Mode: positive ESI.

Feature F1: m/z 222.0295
55.055 ... 5 "C4H7+"
61.011 ... 4
70.065 ... 8 "C4H8N+"
71.073 ... 5
72.081 ... 4 "C4H10N+"
74.060 ... 4 "C3H8NO+"
84.044 ... 11 "C4H6NO+"
84.081 ... 8 "C5H10N+"
86.097 ... 71 "C5H12N+"
90.091 ... 3 "C4H12NO+"
101.060 ... 5
104.107 ... 27 "C5H14NO+ choline"
105.110 ... 23
110.060 ... 3
120.081 ... 4
123.056 ... 10
126.055 ... 8
128.071 ... 4
133.033 ... 4
138.056 ... 7
154.087 ... 4
156.102 ... 3
158.118 ... 8
162.055 ... 27
162.956 ... 58 "C2H5KO4P+ loss of C3H9N"
168.102 ... 3
170.991 ... 4
171.025 ... 3
174.113 ... 3
176.071 ... 11
176.108 ... 4
190.108 ... 6
198.986 ... 5
204.123 ... 16
204.141 ... 3
222.030 ... 100 "C5H14KNO4P+ (precursor)"
Result: [M+K]+ of C5H14NO4P, probably Phosphocholine, C[N+](C)(C)CCOP(=O)([O-])O. This scan alone may not settle the call. Estimated probability 0.76. Retention time: 0.4 min.
Chance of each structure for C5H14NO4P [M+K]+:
  Phosphocholine, C[N+](C)(C)CCOP(=O)([O-])O 76%
  not listed 24%

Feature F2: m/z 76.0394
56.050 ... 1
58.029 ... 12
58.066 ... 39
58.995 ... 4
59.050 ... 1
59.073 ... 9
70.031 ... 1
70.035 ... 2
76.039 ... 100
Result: C2H6NO2+; most likely C2H5NO2 as [M+H]+. No structure assigned. Retention time: 0.4 min.

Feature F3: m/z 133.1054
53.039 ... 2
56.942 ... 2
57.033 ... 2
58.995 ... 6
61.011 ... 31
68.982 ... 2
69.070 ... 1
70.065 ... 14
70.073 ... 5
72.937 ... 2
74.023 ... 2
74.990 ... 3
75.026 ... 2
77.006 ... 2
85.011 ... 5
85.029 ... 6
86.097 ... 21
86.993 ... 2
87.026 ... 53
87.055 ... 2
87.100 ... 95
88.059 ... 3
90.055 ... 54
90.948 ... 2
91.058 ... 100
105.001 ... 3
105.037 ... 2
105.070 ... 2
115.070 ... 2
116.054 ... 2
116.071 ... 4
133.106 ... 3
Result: Composition C6H14NO2+; not identified further. The selected precursor is its M+1 isotope peak. Retention time: 0.4 min.

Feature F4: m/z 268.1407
84.081 ... 1
86.097 ... 16 "C5H12N+"
90.055 ... 1
106.050 ... 1
110.035 ... 1
132.077 ... 4 "C4H10N3O2+"
132.102 ... 10 "C6H14NO2+"
136.062 ... 19 "C5H6N5+"
137.046 ... 100 "C5H5N4O+"
152.057 ... 1
169.986 ... 2
222.002 ... 2
Result: C11H18N5O3+; most likely C11H17N5O3 as [M+H]+. No structure assigned. Likely class: Carboxylic acids and derivatives. Estimated probability 0.90. Retention time: 0.4 min.

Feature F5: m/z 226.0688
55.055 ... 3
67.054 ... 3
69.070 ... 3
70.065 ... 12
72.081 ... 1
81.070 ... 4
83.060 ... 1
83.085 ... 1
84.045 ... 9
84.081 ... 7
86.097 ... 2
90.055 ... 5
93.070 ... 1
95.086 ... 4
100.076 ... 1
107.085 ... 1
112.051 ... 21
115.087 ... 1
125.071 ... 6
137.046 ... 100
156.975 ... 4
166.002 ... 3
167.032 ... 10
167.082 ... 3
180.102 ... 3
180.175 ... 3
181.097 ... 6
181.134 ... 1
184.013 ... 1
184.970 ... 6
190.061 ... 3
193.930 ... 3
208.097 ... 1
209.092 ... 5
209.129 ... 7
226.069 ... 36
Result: Ion formula probably C8H13NNaO5+. This scan alone may not settle the call. Retention time: 0.4 min.

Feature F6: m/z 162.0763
56.050 ... 15 "C3H6N+"
57.034 ... 5 "C3H5O+"
58.065 ... 3
60.081 ... 77 "C3H10N+"
84.045 ... 96 "C4H6NO+ loss of C2H6O3"
85.028 ... 39 "C4H5O2+ loss of C2H7NO2"
98.060 ... 2
102.055 ... 2
102.091 ... 36
103.039 ... 100 "C4H7O3+ loss of C2H5NO"
116.071 ... 47 "C5H10NO2+ loss of CH2O2"
130.050 ... 22 "C5H8NO3+ loss of CH4O"
134.036 ... 2
134.060 ... 2
144.045 ... 2
144.066 ... 2
145.050 ... 7 "C6H9O4+ loss of NH3"
162.077 ... 8 "C6H12NO4+ (precursor)"
Result: Tentatively Glutamic acid gamma methyl ester, COC(=O)CCC(N)C(=O)O (C6H11NO4, [M+H]+). Likely class: Carboxylic acids and derivatives. This scan alone may not settle the call. Estimated probability 0.64. Retention time: 0.4 min.
Chance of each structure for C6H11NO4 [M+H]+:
  Glutamic acid gamma methyl ester, COC(=O)CCC(N)C(=O)O 64%
  methyl glutamate, COC(=O)C(N)CCC(=O)O 3%
  not listed 33%

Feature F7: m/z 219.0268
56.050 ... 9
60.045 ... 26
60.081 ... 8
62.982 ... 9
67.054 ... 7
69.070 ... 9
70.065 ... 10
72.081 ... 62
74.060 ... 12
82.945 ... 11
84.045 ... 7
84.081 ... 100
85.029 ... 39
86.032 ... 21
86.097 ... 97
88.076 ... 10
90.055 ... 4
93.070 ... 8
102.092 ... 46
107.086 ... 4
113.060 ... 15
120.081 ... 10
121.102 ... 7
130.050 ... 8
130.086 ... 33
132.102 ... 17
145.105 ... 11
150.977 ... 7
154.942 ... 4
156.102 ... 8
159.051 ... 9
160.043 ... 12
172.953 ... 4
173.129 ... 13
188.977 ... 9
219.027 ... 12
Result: Small ions: 130.050 C5H8NO3+, 85.029 C4H5O2+, 84.045 C4H6NO+, 74.060 C3H8NO+, 70.065 C4H8N+, 67.054 C5H7+, 60.045 C2H6NO+, 56.050 C3H6N+. Often a marker: 85.029 (the acylcarnitine marker); isomers are possible. Retention time: 0.4 min.

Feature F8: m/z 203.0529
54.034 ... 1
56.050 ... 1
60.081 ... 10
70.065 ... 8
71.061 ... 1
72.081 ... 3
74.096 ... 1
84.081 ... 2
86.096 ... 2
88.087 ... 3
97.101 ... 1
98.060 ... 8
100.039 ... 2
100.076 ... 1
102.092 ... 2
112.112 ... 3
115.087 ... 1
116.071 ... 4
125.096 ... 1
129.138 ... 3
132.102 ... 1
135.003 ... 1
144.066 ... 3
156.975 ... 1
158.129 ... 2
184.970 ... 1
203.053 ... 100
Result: Small ions: 100.039 C4H6NO2+, 98.060 C5H8NO+, 71.061 C3H7N2+, 56.050 C3H6N+, 54.034 C3H4N+. Retention time: 0.4 min.

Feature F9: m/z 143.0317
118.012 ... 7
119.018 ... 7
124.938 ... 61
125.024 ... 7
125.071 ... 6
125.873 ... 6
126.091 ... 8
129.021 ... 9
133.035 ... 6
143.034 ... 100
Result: Not annotated. Retention time: 0.3 min.

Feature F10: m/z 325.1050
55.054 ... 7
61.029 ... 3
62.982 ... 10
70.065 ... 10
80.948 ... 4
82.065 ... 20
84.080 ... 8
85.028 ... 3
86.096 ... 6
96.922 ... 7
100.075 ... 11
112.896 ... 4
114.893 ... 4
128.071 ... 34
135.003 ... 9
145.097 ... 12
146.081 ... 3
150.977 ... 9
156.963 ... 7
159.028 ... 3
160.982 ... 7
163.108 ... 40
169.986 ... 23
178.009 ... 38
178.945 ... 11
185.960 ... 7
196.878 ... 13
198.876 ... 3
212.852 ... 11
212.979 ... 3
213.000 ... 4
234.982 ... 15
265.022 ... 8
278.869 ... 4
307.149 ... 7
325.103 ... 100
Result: Small ions: 163.108 C6H15N2O3+, 146.081 C6H12NO3+, 145.097 C6H13N2O2+, 128.071 C6H10NO2+, 100.075 C5H10NO+, 86.096 C5H12N+, 85.028 C4H5O2+, 84.080 C5H10N+, 82.065 C5H8N+, 70.065 C4H8N+, 61.029 C2H5O2+, 55.054 C4H7+. Often a marker: 84.080 (lysine or pipecolate immonium), 70.065 (proline immonium); isomers are possible. Retention time: 0.4 min.

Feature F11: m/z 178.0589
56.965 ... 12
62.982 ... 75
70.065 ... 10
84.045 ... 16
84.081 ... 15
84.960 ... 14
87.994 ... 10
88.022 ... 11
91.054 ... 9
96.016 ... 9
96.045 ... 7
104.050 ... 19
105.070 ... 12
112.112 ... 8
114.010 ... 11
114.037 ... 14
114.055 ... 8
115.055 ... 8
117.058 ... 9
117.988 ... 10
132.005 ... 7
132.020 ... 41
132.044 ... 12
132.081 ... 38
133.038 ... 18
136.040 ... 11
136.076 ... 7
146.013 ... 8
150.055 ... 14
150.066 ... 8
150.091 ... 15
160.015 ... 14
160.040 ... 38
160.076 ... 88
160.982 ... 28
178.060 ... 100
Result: Ion formula probably C6H9N3NaO2+. This scan alone may not settle the call. Some main peaks are unassigned, so the spectrum may be mixed. Retention time: 0.4 min.

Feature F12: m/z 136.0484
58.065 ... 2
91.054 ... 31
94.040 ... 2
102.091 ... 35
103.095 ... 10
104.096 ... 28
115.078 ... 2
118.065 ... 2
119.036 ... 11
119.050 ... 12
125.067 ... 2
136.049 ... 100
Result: Composition C4H7N3NaO+; not identified further. Another ion of the same compound would help confirm this. Retention time: 0.3 min.

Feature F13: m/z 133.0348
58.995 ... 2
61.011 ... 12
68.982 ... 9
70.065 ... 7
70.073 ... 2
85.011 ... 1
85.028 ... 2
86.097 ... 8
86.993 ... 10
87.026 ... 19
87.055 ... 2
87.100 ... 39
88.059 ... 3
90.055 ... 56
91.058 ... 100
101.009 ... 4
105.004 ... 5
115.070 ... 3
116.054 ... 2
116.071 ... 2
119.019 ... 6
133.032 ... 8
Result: Precursor loses C2H6O to 86.993. Retention time: 0.3 min.

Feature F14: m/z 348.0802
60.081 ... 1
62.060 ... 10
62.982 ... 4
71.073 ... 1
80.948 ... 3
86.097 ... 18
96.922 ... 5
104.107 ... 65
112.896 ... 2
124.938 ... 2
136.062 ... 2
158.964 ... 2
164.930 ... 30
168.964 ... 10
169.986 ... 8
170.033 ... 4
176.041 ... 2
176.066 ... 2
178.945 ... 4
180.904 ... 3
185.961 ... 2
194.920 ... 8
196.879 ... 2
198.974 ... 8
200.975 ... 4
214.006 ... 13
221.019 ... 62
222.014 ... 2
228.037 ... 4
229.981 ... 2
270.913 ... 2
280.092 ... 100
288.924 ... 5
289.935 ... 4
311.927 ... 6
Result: Ranked ion formulas (unconfirmed): C13H15N3NaO7+, score 0.13. Small ions: 104.107 C5H14NO+, 86.097 C5H12N+, 62.060 C2H8NO+. Often a marker: 104.107 (choline), 86.097 (leucine or isoleucine immonium); isomers are possible. Retention time: 0.3 min.

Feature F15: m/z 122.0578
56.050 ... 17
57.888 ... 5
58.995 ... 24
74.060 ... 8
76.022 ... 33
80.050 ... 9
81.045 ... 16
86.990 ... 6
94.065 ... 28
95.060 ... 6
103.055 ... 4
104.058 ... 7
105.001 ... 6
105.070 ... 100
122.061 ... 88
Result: C7H8NO+; most likely C7H7NO as [M+H]+. No structure assigned. Retention time: 0.4 min.

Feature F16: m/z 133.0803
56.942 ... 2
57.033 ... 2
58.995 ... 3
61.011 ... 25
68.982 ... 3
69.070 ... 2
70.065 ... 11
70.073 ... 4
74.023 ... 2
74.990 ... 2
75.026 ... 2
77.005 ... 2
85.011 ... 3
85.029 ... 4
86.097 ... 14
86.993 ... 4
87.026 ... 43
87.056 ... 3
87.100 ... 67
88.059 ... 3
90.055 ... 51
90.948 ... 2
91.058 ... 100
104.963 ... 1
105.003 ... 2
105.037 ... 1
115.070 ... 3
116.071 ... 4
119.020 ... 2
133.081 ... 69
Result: Composition C4H10N3O2+; not identified further. The selected precursor is its M+1 isotope peak. Retention time: 0.4 min.

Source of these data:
Organism or sample type: Mus musculus
Mass spectrometer: Q Exactive
Study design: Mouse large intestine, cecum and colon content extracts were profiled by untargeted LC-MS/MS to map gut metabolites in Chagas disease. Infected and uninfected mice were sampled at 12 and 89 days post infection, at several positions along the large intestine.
Treatment: Trypanosoma cruzi infection
Method: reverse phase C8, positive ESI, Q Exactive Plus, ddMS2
Setting: 2.5 cm from anus
Time: 12 days post infection
Material: large intestine tissue
Health: Chagas disease
Title: Mice GIMap Large-Intestine Positive
